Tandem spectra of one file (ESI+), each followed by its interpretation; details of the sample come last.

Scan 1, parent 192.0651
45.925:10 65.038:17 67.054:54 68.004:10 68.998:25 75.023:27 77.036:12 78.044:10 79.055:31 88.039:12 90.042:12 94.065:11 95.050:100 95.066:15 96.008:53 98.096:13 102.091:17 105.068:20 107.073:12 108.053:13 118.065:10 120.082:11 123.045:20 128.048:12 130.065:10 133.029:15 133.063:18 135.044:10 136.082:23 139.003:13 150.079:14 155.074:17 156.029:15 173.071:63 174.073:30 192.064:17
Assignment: Assigned ions: 96.008 C4H2NO2+, 95.050 C6H7O+, 79.055 C6H7+, 67.054 C5H7+. C10H10NO3+; most likely C10H9NO3 as [M+H]+. No structure assigned. Observed at 6.2 min.

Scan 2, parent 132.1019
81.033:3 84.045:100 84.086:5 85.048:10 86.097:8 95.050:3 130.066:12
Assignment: Small ions: 86.097 C5H12N+. Tentative formulas, best first: C6H14NO2+, score 0.42. Observed at 6.4 min.

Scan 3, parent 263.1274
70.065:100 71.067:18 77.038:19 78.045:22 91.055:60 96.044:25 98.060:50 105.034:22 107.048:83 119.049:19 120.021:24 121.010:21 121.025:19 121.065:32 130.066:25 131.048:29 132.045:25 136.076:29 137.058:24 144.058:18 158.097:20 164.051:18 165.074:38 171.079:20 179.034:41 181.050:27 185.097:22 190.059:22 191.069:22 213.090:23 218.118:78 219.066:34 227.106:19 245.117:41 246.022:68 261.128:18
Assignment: Neutral losses: H2O to 245.117, 2 H2O to 227.106. Small ions: 158.097 C11H12N+, 130.066 C9H8N+, 121.065 C8H9O+, 91.055 C7H7+, 77.038 C6H5+, 70.065 C4H8N+. Observed at 6.4 min.

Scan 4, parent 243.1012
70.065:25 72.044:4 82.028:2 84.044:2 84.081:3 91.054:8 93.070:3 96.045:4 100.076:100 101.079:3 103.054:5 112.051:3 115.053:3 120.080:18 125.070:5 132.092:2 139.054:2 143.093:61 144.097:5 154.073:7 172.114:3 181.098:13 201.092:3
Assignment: Small ions: 120.080 C8H10N+, 103.054 C8H7+, 91.054 C7H7+, 70.065 C4H8N+. Observed at 6.5 min.

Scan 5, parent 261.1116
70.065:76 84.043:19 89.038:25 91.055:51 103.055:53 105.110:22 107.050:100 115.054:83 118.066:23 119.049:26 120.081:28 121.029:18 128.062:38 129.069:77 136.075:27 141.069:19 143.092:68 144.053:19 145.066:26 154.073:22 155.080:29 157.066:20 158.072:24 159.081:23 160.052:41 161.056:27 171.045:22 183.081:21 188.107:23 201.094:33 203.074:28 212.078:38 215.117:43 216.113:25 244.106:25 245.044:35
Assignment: Neutral losses: C6H10O4 to 115.054. Small ions: 143.092 C5H11N4O+, 120.081 C8H10N+, 115.054 C9H7+, 107.050 C7H7O+, 103.055 C8H7+, 91.055 C7H7+, 89.038 C7H5+, 70.065 C4H8N+. Observed at 6.5 min.

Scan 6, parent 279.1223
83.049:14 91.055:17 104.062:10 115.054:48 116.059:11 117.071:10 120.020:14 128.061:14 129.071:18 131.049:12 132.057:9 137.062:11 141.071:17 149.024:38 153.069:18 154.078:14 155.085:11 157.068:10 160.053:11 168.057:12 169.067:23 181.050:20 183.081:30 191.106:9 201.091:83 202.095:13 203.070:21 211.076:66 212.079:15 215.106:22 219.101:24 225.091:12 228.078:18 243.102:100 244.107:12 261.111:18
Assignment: Neutral losses: 2 H2O to 243.102, 3 H2O to 225.091, C2H4O2 to 219.101, CH2O2 + H2O to 215.106. Main product ions: 243.102 C15H15O3+, 211.076 C14H11O2+, 201.091 C13H13O2+, 183.081 C13H11O+, 149.024 C8H5O3+, 115.054 C9H7+. [M+H]+ of C15H18O5; a weak lead is Penicimarin M, COc1ccc2c(c1O)C(=O)OC(CCCC(C)=O)C2 or something close to it. Likely class: Benzopyrans. Observed at 6.5 min.
Candidates for C15H18O5 [M+H]+, with the chance of each: Penicimarin M, COc1ccc2c(c1O)C(=O)OC(CCCC(C)=O)C2 (7%) | Peniciisocoumarin D, COc1c(O)ccc2c1C(=O)OC(CCCC(C)=O)C2 (3%) | not listed (90%)

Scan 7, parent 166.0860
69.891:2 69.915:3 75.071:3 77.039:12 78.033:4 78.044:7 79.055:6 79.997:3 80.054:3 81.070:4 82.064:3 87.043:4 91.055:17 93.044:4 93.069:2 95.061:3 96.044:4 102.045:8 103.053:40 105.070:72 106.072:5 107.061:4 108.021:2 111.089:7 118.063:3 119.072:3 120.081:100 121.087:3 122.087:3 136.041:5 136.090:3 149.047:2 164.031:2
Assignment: Neutral losses: CH2O2 to 120.081, C2H5NO2 to 91.055. Assigned ions: 120.081 C8H10N+, 105.070 C8H9+, 103.053 C8H7+. Tentatively Phenylalanine, NC(Cc1ccccc1)C(=O)O (C9H11NO2, [M+H]+). Observed at 6.7 min.
Candidates for C9H11NO2 [M+H]+, with the chance of each: Phenylalanine, NC(Cc1ccccc1)C(=O)O (63%) | not listed (37%)

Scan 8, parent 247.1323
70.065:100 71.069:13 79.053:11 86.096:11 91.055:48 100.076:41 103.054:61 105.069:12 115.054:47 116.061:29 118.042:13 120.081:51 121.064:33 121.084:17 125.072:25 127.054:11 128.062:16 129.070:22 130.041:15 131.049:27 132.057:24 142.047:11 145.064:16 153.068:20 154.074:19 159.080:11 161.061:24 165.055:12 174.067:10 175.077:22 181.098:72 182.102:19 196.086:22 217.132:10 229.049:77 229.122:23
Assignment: Neutral losses: H2O to 229.122. Small ions: 129.070 C10H9+, 125.072 C6H9N2O+, 115.054 C9H7+, 105.069 C8H9+, 103.054 C8H7+, 100.076 C5H10NO+, 91.055 C7H7+, 70.065 C4H8N+. Observed at 6.7 min.

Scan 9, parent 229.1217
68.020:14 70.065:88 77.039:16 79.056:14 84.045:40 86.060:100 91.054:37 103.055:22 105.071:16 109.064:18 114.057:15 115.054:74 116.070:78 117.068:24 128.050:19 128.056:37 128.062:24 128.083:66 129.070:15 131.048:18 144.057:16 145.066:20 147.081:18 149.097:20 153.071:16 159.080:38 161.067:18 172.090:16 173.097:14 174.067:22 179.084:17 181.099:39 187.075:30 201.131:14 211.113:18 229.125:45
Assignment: Neutral losses: C3H6 to 187.075. Small ions: 149.097 C10H13O+, 129.070 C10H9+, 115.054 C9H7+, 91.054 C7H7+, 77.039 C6H5+, 70.065 C4H8N+. Observed at 6.8 min.

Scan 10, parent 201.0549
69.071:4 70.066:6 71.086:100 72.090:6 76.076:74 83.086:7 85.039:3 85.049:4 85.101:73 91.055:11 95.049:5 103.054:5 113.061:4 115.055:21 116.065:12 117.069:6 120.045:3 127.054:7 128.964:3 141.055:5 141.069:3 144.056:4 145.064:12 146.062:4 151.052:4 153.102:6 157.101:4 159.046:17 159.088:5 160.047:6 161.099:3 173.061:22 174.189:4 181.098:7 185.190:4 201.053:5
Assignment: Neutral losses: CO to 173.061, C2H2O to 159.046, C3H2O3 to 115.055. The ion is C12H9O3+. Possibly formed in the source. Much of the strong signal is not assigned to this ion. Observed at 6.8 min.

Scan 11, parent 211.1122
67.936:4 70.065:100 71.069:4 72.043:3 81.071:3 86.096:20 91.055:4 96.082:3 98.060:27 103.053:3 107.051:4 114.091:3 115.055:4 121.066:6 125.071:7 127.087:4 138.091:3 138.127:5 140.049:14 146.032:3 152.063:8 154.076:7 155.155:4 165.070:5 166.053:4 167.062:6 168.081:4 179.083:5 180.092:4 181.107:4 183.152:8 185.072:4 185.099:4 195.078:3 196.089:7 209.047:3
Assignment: Small ions: 121.066 C8H9O+, 86.096 C5H12N+. Observed at 6.8 min.

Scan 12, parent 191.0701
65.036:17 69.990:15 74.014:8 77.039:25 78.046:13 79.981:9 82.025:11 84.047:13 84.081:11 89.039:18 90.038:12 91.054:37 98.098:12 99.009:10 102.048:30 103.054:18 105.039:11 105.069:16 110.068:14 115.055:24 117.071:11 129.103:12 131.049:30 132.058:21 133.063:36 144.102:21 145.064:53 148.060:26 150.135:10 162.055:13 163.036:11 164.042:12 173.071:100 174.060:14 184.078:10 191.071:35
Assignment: Neutral losses: CH2O2 to 145.064, C2H4O2 to 131.049, C2H2O3 to 117.071. Small ions: 115.055 C9H7+, 103.054 C8H7+, 91.054 C7H7+, 89.039 C7H5+, 84.081 C5H10N+, 77.039 C6H5+. Observed at 6.8 min.

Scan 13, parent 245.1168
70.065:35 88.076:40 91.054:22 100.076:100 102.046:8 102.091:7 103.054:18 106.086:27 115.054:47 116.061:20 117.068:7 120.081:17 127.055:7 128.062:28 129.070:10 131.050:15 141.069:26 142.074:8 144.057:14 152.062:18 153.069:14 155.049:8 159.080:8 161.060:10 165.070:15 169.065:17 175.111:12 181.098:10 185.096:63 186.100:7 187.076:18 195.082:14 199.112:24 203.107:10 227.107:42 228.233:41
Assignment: Neutral losses: H2O to 227.107, CH2O2 to 199.112, C2H4O2 to 185.096. Small ions: 141.069 C11H9+, 115.054 C9H7+, 106.086 C4H12NO2+, 103.054 C8H7+, 100.076 C5H10NO+, 91.054 C7H7+, 88.076 C4H10NO+, 70.065 C4H8N+. Observed at 6.9 min.

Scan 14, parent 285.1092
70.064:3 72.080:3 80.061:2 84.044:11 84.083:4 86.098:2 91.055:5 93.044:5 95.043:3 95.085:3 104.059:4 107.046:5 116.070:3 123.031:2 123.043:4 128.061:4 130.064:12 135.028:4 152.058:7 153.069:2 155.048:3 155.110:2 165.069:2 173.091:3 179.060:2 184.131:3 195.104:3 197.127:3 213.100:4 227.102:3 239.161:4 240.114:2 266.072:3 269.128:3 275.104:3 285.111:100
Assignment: Small ions: 116.070 C5H10NO2+, 93.044 C5H5N2+, 91.055 C7H7+, 84.044 C4H6NO+, 72.080 C4H10N+. Tentative formulas, best first: C13H13N6O2+, score 0.16. Observed at 6.9 min.

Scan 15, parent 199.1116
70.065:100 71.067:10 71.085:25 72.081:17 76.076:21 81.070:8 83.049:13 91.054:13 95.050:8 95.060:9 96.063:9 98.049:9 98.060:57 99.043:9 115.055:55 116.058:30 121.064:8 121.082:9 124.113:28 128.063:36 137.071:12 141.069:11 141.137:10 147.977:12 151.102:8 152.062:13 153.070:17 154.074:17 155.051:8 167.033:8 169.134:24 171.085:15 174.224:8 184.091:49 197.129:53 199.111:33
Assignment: Neutral losses: C2H6O to 153.070. Small ions: 124.113 C8H14N+, 115.055 C9H7+, 95.050 C6H7O+, 91.054 C7H7+, 81.070 C6H9+, 76.076 C3H10NO+. Observed at 6.9 min.

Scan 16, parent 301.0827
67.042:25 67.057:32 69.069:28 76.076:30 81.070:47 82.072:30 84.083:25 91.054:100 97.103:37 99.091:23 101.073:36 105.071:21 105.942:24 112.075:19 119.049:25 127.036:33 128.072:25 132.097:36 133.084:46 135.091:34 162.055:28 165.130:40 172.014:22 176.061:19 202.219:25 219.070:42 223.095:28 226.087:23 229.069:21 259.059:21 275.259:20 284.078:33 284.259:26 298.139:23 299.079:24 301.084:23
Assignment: Small ions: 135.091 C8H11N2+, 99.091 C5H11N2+, 91.054 C7H7+, 81.070 C6H9+, 76.076 C3H10NO+. Observed at 6.9 min.

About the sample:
Organism or sample type: Penicillium citrinum
Instrument: impact II
Preparation in this study: Fungal extracts analyzed on a Bruker Impact II QTOF mass spectrometer.
Material: fungal extract
Title: Set of Amazonian fungal strains part 3
